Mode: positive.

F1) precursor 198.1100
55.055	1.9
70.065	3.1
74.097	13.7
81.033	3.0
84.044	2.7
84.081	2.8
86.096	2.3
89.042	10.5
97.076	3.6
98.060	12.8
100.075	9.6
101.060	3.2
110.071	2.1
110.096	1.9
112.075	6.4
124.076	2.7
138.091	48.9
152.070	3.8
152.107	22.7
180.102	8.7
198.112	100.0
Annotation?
Peaks explained: 152.107 C9H14NO+, 138.091 C8H12NO+, 74.097 C4H12N+. Ion C10H16NO3+, likely [M+H]+ of C10H15NO3; structure open. RT 37 s.

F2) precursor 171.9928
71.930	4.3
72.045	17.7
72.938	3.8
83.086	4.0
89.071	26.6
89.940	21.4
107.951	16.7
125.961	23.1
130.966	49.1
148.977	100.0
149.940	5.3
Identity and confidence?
Reads as inorganic or metal-containing ion. RT 43 s.

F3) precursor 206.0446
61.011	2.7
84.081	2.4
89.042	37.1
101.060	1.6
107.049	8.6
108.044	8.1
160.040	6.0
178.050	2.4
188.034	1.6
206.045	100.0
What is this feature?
Ion C10H8NO4+, likely [M+H]+ of C10H7NO4; structure open. RT 38 s.

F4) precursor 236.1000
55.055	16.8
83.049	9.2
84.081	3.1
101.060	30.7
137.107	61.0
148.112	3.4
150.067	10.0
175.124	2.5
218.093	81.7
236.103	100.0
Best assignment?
Main product ions: 218.093 C11H12N3O2+, 137.107 C8H13N2+, 101.060 C5H9O2+, 55.055 C4H7+. Best ion formula, uncertain: C11H14N3O3+. RT 47 s.

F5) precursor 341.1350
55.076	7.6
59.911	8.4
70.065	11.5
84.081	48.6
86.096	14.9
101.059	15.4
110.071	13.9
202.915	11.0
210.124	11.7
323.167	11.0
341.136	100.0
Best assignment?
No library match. Ranked ion formulas (unconfirmed): C16H17N6O3+, score 0.30. By mass alone: 110.071 C5H8N3+, 86.096 C5H12N+, 84.081 C5H10N+. Commonly read as 110.071 (histidine immonium), 86.096 (leucine or isoleucine immonium), 84.081 (lysine or pipecolate immonium), though other structures fit. RT 41 s.

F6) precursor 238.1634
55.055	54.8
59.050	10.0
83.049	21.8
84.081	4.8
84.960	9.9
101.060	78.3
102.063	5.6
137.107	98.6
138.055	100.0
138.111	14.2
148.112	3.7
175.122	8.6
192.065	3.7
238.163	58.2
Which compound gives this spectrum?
Ion formula C13H21N2O2+; adduct and structure open. What was isolated is the M+1 isotope of that ion. RT 45 s.

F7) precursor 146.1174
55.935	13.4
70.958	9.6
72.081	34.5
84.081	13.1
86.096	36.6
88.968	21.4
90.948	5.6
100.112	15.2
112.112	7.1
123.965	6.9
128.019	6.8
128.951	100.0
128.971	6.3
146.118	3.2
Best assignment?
Fragment formulas: 100.112 C6H14N+, 86.096 C5H12N+, 84.081 C5H10N+, 72.081 C4H10N+. Ion formula C7H16NO2+; adduct and structure open. Much of the strong signal is not assigned to this ion. RT 44 s.

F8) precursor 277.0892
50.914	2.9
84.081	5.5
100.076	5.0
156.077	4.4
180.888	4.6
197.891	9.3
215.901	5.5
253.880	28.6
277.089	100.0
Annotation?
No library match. No formula scored well. By mass alone: 156.077 C6H10N3O2+, 84.081 C5H10N+. Commonly read as 84.081 (lysine or pipecolate immonium), though other structures fit. RT 46 s.

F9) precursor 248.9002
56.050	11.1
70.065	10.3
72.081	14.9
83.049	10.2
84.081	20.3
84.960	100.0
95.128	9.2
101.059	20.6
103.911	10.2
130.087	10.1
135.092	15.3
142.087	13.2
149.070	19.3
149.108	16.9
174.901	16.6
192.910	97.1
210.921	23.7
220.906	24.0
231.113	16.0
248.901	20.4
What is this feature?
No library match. No formula scored well. Neutral losses: CO to 220.906, C2H2O3 to 174.901. RT 39 s.

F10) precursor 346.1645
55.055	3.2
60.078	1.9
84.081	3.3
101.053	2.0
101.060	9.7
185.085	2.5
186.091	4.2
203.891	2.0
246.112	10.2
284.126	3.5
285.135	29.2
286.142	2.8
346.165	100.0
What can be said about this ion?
Best ion formula, uncertain: C19H24NO5+. This scan alone may not settle the call. RT 46 s.
Chance of each structure for C19H23NO5 [M+H]+: COc1cccc(OC)c1OCCNCC1COc2ccccc2O1 0.30 | other 0.70

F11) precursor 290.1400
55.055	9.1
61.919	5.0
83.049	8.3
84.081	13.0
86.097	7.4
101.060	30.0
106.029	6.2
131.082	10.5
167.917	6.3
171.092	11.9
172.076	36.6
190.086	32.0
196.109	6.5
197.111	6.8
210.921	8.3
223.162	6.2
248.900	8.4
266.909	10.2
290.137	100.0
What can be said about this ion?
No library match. No formula scored well. By mass alone: 101.060 C5H9O2+, 84.081 C5H10N+, 55.055 C4H7+. Commonly read as 84.081 (lysine or pipecolate immonium), though other structures fit. RT 47 s.

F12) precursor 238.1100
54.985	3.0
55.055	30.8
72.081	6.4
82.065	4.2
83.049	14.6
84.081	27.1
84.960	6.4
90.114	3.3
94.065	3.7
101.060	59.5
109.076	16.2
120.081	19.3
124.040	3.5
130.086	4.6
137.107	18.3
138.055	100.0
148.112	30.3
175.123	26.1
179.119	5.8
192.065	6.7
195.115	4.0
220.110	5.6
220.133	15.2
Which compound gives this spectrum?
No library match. Ranked ion formulas (unconfirmed): C9H20NO4S+, score 0.13. By mass alone: 148.112 C10H14N+, 101.060 C5H9O2+, 55.055 C4H7+. RT 38 s.

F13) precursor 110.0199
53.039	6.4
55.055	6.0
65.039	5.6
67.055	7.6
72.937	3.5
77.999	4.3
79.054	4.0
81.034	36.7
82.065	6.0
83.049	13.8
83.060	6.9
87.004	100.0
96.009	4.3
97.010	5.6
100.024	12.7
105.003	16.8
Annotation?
Likely magnesium adduct ion: MgC2H4N3O+. This scan alone may not settle the call. RT 42 s.

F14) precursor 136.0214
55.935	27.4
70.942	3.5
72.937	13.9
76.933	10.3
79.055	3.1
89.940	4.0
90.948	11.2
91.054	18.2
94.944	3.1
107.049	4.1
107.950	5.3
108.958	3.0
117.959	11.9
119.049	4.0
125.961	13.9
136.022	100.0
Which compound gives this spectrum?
Reads as inorganic or metal-containing ion. RT 45 s.

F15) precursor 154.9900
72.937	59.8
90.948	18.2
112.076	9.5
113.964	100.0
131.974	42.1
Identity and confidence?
Reads as inorganic or metal-containing ion. RT 41 s.

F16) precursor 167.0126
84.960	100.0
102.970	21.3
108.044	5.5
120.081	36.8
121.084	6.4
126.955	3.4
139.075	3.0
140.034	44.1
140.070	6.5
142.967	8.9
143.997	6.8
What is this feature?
Likely calcium adduct ion: CaC5H7N2O2+. RT 40 s.

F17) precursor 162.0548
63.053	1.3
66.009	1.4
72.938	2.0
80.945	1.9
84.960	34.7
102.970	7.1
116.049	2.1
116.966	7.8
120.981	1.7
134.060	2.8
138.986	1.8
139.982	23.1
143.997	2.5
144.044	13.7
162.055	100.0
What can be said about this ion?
Likely magnesium adduct ion: MgC3H12N3OS+. RT 38 s.

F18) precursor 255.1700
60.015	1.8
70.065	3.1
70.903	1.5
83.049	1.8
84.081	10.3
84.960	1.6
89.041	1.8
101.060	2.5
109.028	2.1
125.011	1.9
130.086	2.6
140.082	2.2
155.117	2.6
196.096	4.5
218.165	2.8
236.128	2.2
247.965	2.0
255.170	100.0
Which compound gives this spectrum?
Best ion formula, uncertain: C13H23N2O3+. This scan alone may not settle the call. RT 43 s.

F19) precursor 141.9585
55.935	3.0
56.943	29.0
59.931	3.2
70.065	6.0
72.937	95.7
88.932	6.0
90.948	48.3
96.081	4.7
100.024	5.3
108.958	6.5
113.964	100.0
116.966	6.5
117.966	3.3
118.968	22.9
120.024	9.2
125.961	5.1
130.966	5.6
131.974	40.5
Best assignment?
Reads as inorganic or metal-containing ion. RT 39 s.

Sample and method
Organism or sample type: Rattus norvegicus
Acquired on: Q Exactive
Preparation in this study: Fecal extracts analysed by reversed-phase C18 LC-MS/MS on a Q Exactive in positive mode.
Run details: treatment: prebiotic diet; material: feces
Title: ONR Primary - Rat - fecal
Tags: ONR, Stool, metabolomics, sleep, GNPS
Repository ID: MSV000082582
